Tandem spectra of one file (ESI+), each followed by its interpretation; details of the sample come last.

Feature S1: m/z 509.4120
(71.088 10)
(85.103 23)
(87.046 4) C4H7O2+
(89.061 84)
(90.065 5)
(127.151 7)
(133.088 100)
(134.092 9)
(177.115 35)
(178.118 4)
(221.141 5)
(239.154 5)
(274.182 5)
(327.206 7) C14H31O8+
Interpretation: C27H57O8+; most likely C27H56O8 as [M+H]+. No structure assigned. A better scan would help confirm this. Retention 433 s.
Structure candidates for C27H56O8 [M+H]+, most likely first: CCCCCCCCCCCCCOCCOCCOCCOCCOCCOCCOCCO: 0.14; CCCCCCCCCCCC(C)OCCOCCOCCOCCOCCOCCOCCO (in silico): 0.06; CC(C)CCCCCCCCCCOCCOCCOCCOCCOCCOCCOCCO: 0.03; not listed: 0.77

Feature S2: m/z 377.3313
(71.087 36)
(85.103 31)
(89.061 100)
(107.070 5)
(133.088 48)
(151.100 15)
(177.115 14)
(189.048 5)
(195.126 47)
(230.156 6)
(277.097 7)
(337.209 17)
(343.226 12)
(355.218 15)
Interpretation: Ion formula probably C21H45O5+. A better scan would help confirm this. Some main peaks are unassigned, so the spectrum may be mixed. Retention 434 s.

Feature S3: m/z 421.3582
(71.087 17) C5H11+
(85.103 33)
(89.061 100)
(99.117 7) C7H15+
(133.088 66)
(134.092 6)
(151.100 6)
(177.115 22)
(195.126 12)
(239.153 12)
(252.173 6)
(337.212 10)
(355.221 8)
(355.285 5) C21H39O4+ loss of C2H10O2
Interpretation: C23H49O6+; most likely C23H48O6 as [M+H]+. No structure assigned. A better scan would help confirm this. Retention 434 s.
Structure candidates for C23H48O6 [M+H]+, most likely first: 2-[2-[2-[2-(2-tridecoxyethoxy)ethoxy]ethoxy]ethoxy]ethanol, CCCCCCCCCCCCCOCCOCCOCCOCCOCCO: 0.30; CC(C)CC(C)CC(C)CC(C)COCCOCCOCCOCCOCCO: 0.03; not listed: 0.67

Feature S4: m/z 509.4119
(71.088 9)
(85.104 24)
(87.047 6)
(89.061 100)
(111.119 6) C8H15+
(113.133 10) C8H17+
(117.093 6) C6H13O2+
(133.088 98)
(134.093 9)
(177.114 35)
(221.142 6)
(283.182 7)
(327.204 14) C14H31O8+
(507.339 7)
Interpretation: C27H57O8+; most likely C27H56O8 as [M+H]+. No structure assigned. A better scan would help confirm this. Retention 435 s.
Structure candidates for C27H56O8 [M+H]+, most likely first: CCCCCCCCCCCCCOCCOCCOCCOCCOCCOCCOCCO: 0.14; CCCCCCCCCCCC(C)OCCOCCOCCOCCOCCOCCOCCO (in silico): 0.06; CC(C)CCCCCCCCCCOCCOCCOCCOCCOCCOCCOCCO: 0.03; not listed: 0.77

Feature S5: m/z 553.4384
(85.103 25)
(89.061 62) C4H9O2+
(113.137 6)
(117.092 8) C6H13O2+
(127.149 7) C9H19+
(133.088 100) C6H13O3+
(134.092 8)
(177.115 37)
(178.120 6)
(183.211 8) C13H27+
(371.231 6) C16H35O9+
(487.359 7) C27H51O7+ loss of C2H10O2
(551.355 13)
(551.402 6)
Interpretation: C29H61O9+; most likely C29H60O9 as [M+H]+. No structure assigned. Class: Organooxygen compounds. A better scan would help confirm this. Retention 436 s.
Structure candidates for C29H60O9 [M+H]+, most likely first: CCCCCCCCCCCCCOCCOCCOCCOCCOCCOCCOCCOCCO: 0.29; CC(C)CCCCCCCCCCOCCOCCOCCOCCOCCOCCOCCOCCO: 0.04; not listed: 0.67

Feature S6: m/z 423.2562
(89.061 4)
(133.087 4)
(134.986 33) C3H4O4P+
(152.997 26)
(162.981 48) C4H4O5P+
(180.992 100) C4H6O6P+
(199.002 3)
Interpretation: C20H40O7P+; most likely C20H39O7P as [M+H]+. No structure assigned. A better scan would help confirm this. Retention 442 s.
Structure candidates for C20H39O7P [M+H]+, most likely first: dibutyl 2-dibutoxyphosphorylbutanedioate, CCCCOC(=O)CC(C(=O)OCCCC)P(=O)(OCCCC)OCCCC: 0.45; not listed: 0.55

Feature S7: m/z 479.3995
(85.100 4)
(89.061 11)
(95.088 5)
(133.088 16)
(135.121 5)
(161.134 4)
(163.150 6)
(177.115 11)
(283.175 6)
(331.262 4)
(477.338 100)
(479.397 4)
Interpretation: Fragments with one fitting formula: 163.150 C12H19+, 89.061 C4H9O2+. No confident formula. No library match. Retention 448 s.

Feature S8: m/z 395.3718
(95.087 40) C7H11+
(105.071 26) C8H9+
(107.087 24) C8H11+
(119.087 20) C9H11+
(131.087 37) C10H11+
(133.103 50) C10H13+
(145.103 100) C11H13+
(147.119 59) C11H15+
(157.103 29) C12H13+
(159.119 99) C12H15+
(161.134 25) C12H17+
(173.135 25)
(199.151 22)
(395.372 65) C29H47+ precursor
Interpretation: Ion formula probably C29H47+. A better scan would help confirm this. Retention 457 s.

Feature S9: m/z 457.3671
(95.087 25) C7H11+
(107.091 19)
(121.103 20) C9H13+
(133.102 20) C10H13+
(161.134 17) C12H17+
(173.134 21) C13H17+
(215.145 18) C15H19O+
(413.343 19) C28H45O2+ loss of C2H4O
(421.349 86) C30H45O+ loss of 2 H2O
(422.354 45)
(437.332 18)
(439.358 25) C30H47O2+ loss of H2O
(441.339 16) C29H45O3+ loss of CH4
(455.349 100)
Interpretation: Ion formula probably C30H49O3+. Retention 477 s.

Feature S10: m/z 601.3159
(179.069 15)
(259.037 20)
(315.099 43)
(316.104 5)
(443.185 6)
(471.180 12) C20H33NaO9P+
(499.247 15)
(500.254 4)
(501.261 5)
(527.241 18) C24H41NaO9P+ loss of C4H10O
(528.247 5)
(545.252 15) C24H43NaO10P+ loss of C4H8
(546.257 5)
(601.316 100) C28H51NaO10P+ precursor
Interpretation: C28H51NaO10P+; most likely C28H51O10P as [M+Na]+. No structure assigned. A better scan would help confirm this. Retention 485 s.

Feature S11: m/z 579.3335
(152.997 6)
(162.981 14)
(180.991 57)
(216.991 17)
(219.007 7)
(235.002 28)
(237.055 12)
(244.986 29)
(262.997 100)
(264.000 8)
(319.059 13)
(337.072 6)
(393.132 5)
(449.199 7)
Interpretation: Ion formula probably C28H52O10P+. A better scan would help confirm this. Retention 485 s.

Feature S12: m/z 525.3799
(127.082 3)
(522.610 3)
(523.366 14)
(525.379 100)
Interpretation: Ion formula C28H54NaO7+; adduct and structure open. A better scan would help confirm this. Retention 488 s.

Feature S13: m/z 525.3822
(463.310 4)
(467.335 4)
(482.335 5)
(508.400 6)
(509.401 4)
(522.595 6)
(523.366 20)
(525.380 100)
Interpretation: Ion formula probably C28H54NaO7+. A better scan would help confirm this. Retention 490 s.

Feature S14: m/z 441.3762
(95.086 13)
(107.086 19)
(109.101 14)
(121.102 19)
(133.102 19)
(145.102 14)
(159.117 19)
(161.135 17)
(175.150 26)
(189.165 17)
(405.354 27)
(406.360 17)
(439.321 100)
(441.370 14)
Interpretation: Losses from the precursor: 2 H2O to 405.354. Fragments with one fitting formula: 107.086 C8H11+. No confident formula. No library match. Retention 494 s.

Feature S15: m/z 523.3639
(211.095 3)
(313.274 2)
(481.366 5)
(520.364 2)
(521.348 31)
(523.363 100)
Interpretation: Ion formula probably C28H52NaO7+. Retention 506 s.

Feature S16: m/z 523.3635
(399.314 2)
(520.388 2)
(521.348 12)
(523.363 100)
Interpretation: Ion formula probably C28H52NaO7+. A better scan would help confirm this. Retention 507 s.

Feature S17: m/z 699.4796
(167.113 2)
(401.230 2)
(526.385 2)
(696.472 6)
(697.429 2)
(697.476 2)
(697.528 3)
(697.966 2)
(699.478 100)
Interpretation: Ion formula probably C40H68NaO8+. A better scan would help confirm this. Retention 532 s.

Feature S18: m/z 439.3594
(133.102 5) C10H13+
(135.119 12) C10H15+
(137.132 6) C10H17+
(147.116 5) C11H15+
(149.098 12) C10H13O+
(159.116 5) C12H15+
(163.110 7) C11H15O+
(175.148 5) C13H19+
(205.160 5) C14H21O+
(233.192 6) C16H25O+
(287.237 8) C20H31O+
(343.260 6) C23H35O2+ loss of C7H12
(421.350 6) C30H45O+ loss of H2O
(439.360 100) C30H47O2+ precursor
Interpretation: C30H47O2+; most likely C30H46O2 as [M+H]+. No structure assigned. Class: Prenol lipids. Retention 540 s.
Structure candidates for C30H46O2 [M+H]+, most likely first: CC1(CO)CCC2(C)CCC3(C)C(=CC(=O)C4C5(C)CC=CC(C)(C)C5CCC43C)C2C1: 0.05; CC1(C)C=C2C3CC(=O)C4C5(C)CCC(=O)C(C)(C)C5CCC4(C)C3(C)CCC2(C)CC1: 0.04; CC1=CCC2(C)CCC3(C)C(=CC(=O)C4C5(C)CCC(O)C(C)(C)C5CCC43C)C2C1C: 0.03; not listed: 0.88

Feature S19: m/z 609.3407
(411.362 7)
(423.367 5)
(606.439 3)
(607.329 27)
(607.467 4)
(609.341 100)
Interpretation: Ranked ion formulas (unconfirmed): C36H49O8+ 0.10. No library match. Retention 563 s.

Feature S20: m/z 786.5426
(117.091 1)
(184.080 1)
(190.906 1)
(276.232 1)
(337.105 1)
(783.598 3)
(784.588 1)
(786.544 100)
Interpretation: Ion formula probably C44H78NNaO7P+. Another ion of the same compound would help confirm this. Retention 569 s.

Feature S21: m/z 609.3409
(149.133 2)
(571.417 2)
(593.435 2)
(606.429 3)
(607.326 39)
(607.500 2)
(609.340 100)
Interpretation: Ranked ion formulas (unconfirmed): C36H49O8+ 0.08. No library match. Retention 591 s.

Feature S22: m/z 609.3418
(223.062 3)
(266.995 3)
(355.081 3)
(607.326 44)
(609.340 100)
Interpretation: Ion formula probably C34H50NaO8+. A better scan would help confirm this. Retention 601 s.

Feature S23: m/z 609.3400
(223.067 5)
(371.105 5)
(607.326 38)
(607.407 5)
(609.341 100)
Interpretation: Ion formula probably C34H50NaO8+. A better scan would help confirm this. Retention 602 s.

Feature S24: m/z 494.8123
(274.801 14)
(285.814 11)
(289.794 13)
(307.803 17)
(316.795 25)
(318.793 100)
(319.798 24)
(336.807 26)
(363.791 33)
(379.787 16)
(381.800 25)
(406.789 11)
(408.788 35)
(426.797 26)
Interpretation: Likely inorganic or metal-containing ion. Retention 614 s.

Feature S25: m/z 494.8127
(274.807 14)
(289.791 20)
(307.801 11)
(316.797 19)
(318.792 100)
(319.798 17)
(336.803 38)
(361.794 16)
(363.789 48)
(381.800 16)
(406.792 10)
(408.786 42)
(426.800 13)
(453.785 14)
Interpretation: Likely inorganic or metal-containing ion. Retention 645 s.

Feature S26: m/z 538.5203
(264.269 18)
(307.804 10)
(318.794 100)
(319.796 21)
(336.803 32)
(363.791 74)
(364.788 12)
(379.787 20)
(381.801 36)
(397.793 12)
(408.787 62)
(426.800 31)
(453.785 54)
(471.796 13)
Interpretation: Ion formula C34H68NO3+; adduct and structure open. Some main peaks are unassigned, so the spectrum may be mixed. Retention 647 s.

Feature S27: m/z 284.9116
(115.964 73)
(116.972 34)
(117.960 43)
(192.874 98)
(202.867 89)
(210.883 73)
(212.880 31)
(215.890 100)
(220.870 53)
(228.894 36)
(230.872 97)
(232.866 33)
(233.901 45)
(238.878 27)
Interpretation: Likely inorganic or metal-containing ion. Retention 651 s.

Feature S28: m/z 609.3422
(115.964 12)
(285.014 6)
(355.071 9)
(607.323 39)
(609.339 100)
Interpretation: Ion formula probably C34H50NaO8+. A better scan would help confirm this. Retention 660 s.

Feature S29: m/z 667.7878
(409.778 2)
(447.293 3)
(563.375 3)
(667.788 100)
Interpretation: Likely inorganic or metal-containing ion. A better scan would help confirm this. Retention 669 s.

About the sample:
Organism: Homo sapiens
Acquired on: maXis
Method: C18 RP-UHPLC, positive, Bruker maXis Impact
Material: rectal swab
Clinical group: pregnant
Treatment: before probiotic supplement
Title: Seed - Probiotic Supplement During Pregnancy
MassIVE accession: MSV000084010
